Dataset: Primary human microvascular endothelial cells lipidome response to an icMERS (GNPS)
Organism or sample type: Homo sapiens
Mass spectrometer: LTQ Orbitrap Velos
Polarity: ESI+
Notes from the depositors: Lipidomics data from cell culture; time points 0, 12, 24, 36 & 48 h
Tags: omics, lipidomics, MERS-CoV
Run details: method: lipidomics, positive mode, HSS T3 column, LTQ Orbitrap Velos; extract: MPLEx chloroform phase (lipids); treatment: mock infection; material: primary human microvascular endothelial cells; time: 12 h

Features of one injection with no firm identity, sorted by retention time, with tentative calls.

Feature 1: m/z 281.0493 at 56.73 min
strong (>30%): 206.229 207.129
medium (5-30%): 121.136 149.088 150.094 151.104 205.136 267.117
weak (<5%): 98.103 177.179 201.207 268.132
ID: Ion formula probably C13H14ClN2OS+. This scan alone may not settle the call.

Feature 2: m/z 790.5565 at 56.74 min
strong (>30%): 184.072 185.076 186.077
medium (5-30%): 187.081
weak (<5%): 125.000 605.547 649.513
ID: Likely formula C42H80NO10P ([M+H]+, ion C42H81NO10P+). This scan alone may not settle the call.
Peak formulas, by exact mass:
- 649.513: C36H74O7P+
- 184.072: C5H15NO4P+

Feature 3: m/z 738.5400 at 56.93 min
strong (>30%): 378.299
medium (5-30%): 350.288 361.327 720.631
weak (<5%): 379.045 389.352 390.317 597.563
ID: Ion formula C42H77NO7P+; adduct and structure open. Likely class: Glycerophospholipids. This scan alone may not settle the call.
Peak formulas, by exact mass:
- 378.299: C23H40NO3+

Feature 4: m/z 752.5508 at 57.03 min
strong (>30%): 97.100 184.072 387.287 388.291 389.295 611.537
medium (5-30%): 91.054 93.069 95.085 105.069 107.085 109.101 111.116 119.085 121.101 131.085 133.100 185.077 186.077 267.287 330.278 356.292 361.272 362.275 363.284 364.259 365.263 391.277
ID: By mass alone: 133.100 C10H13+, 131.085 C10H11+, 121.101 C9H13+, 119.085 C9H11+, 111.116 C8H15+, 109.101 C8H13+, 107.085 C8H11+, 105.069 C8H9+, 97.100 C7H13+, 95.085 C7H11+, 93.069 C7H9+, 91.054 C7H7+. Formula: undetermined. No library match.

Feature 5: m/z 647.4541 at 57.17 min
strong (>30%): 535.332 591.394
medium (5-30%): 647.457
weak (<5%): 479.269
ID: Likely Irgafos 168, CC(C)(C)c1ccc(OP(Oc2ccc(C(C)(C)C)cc2C(C)(C)C)Oc2ccc(C(C)(C)C)cc2C(C)(C)C)c(C(C)(C)C)c1 (C42H63O3P, [M+H]+). Likely class: Benzene and substituted derivatives.
Peak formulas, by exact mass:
- 647.457: C42H64O3P+ precursor
- 591.394: C38H56O3P+
- 535.332: C34H48O3P+
- 479.269: C30H40O3P+
Chance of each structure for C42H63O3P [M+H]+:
- Irgafos 168, CC(C)(C)c1ccc(OP(Oc2ccc(C(C)(C)C)cc2C(C)(C)C)Oc2ccc(C(C)(C)C)cc2C(C)(C)C)c(C(C)(C)C)c1 (0.83)
- none of these (0.17)

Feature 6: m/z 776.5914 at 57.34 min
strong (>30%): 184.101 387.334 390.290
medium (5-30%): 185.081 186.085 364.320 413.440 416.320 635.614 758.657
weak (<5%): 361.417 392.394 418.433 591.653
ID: Likely the lipid LPC 38:5 (C46H84NO7P, [M+H-H2O]+). This scan alone may not settle the call.
Peak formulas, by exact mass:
- 364.320: C23H42NO2+

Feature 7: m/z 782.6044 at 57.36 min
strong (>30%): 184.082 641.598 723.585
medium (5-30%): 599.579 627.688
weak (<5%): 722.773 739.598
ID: Ion formula probably C45H85NO7P+. This scan alone may not settle the call.

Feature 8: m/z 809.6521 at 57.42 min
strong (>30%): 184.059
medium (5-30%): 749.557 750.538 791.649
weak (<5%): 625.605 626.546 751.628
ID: Ion formula probably C47H90N2O6P+. This scan alone may not settle the call.

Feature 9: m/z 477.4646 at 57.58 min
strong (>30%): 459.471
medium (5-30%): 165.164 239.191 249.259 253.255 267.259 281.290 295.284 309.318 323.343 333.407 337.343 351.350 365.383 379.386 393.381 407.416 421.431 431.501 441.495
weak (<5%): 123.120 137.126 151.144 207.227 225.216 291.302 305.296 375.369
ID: Ion formula C32H61O2+; adduct and structure open. This scan alone may not settle the call. Some main peaks are unassigned, so the spectrum may be mixed.

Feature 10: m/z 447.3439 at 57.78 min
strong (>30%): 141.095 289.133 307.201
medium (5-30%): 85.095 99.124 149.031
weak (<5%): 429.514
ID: Likely formula C28H46O4 ([M+H]+, ion C28H47O4+). Some main peaks are unassigned, so the spectrum may be mixed.

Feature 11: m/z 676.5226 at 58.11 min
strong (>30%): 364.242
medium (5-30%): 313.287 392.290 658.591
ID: Ion formula probably C37H75NO7P+. This scan alone may not settle the call.

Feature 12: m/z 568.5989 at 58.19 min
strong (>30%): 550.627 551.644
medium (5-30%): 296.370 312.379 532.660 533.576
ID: Reads as inorganic or metal-containing ion.

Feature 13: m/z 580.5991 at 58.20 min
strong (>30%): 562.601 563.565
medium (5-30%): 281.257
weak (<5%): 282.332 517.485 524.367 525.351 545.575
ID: Ion formula C38H78NO2+; adduct and structure open. This scan alone may not settle the call.

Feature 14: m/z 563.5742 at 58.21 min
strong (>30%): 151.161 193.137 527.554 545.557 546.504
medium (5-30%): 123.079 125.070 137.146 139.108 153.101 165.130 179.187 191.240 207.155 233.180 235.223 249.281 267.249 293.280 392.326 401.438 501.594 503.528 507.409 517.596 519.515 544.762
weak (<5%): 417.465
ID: Ion formula C38H75O2+; adduct and structure open. This scan alone may not settle the call.

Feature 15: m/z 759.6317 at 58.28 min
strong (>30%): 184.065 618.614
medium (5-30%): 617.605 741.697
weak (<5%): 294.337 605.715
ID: A weak lead: PE-Cer 41:1;O2, C43H87N2O6P, [M+H]+. This scan alone may not settle the call.
Peak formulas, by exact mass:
- 618.614: C41H80NO2+

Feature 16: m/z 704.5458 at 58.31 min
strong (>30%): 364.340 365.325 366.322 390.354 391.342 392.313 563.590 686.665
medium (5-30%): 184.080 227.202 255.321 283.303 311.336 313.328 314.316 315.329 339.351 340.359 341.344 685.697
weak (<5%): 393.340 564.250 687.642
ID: Ion formula probably C39H77NO7P+. What was isolated is the M+2 isotope of that ion.

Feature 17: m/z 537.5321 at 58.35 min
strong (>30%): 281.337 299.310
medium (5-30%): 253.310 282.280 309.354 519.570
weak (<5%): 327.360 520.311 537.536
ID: Ion formula C34H69N2O2+; adduct and structure open. This scan alone may not settle the call. Some main peaks are unassigned, so the spectrum may be mixed.

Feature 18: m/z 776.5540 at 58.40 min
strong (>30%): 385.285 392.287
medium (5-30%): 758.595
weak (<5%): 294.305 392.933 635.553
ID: Ion formula probably C45H79NO7P+. This scan alone may not settle the call.

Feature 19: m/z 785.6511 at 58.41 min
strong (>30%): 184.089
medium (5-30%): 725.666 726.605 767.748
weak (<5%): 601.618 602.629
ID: Likely the lipid SM 40:2;O2 (C45H89N2O6P, [M+H]+).
